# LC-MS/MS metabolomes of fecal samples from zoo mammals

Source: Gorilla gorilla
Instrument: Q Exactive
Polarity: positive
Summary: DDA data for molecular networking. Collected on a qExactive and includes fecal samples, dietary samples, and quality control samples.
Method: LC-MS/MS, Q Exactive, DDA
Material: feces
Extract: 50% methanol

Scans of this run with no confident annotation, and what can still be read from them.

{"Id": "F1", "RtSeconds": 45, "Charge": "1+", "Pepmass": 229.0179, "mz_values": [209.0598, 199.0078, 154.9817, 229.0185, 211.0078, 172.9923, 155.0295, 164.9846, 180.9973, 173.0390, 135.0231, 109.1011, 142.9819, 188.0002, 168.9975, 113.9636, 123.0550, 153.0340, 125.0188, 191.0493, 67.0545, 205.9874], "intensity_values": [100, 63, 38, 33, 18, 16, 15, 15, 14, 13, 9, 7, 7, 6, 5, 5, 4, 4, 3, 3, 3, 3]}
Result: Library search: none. Formula: undetermined. Neutral losses: H2O to 211.0078, CH2O to 199.0078.

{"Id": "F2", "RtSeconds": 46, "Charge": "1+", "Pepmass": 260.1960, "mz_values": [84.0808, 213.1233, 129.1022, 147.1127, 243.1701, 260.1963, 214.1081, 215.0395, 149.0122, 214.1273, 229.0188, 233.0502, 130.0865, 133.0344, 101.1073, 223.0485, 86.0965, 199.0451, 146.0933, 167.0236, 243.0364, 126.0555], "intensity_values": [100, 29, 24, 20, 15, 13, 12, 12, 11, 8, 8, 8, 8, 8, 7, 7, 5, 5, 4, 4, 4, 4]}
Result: [M+H]+ of C12H25N3O3; a weak lead is H-Lys-Leu-OH, CC(C)CC(NC(=O)C(N)CCCCN)C(=O)O or something close to it.
Fragment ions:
- 84.0808 = C5H10N+
- 86.0965 = C5H12N+
- 101.1073 = C5H13N2+
- 126.0555 = C6H8NO2+
- 129.1022 = C6H13N2O+
- 130.0865 = C6H12NO2+
- 147.1127 = C6H15N2O2+
- 243.1701 = C12H23N2O3+ loss of NH3
- 260.1963 = precursor
Ranked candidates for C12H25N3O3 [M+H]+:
- H-Lys-Leu-OH, CC(C)CC(NC(=O)C(N)CCCCN)C(=O)O, p=0.23
- 2-[[(2S)-2,6-diaminohexanoyl]amino]hexanoic acid, CCCCC(NC(=O)C(N)CCCCN)C(=O)O, p=0.05
- Lysyl-Isoleucine, CCC(C)C(NC(=O)C(N)CCCCN)C(=O)O, p=0.04
- something else, p=0.68

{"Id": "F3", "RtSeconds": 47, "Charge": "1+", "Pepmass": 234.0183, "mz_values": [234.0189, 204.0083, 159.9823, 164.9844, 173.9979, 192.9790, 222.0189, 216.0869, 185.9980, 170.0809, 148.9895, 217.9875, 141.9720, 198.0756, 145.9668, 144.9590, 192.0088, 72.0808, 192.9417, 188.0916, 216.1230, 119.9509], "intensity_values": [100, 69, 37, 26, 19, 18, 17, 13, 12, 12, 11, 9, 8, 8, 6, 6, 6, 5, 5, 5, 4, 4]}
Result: Likely iron adduct ion: FeC7H14O5+.
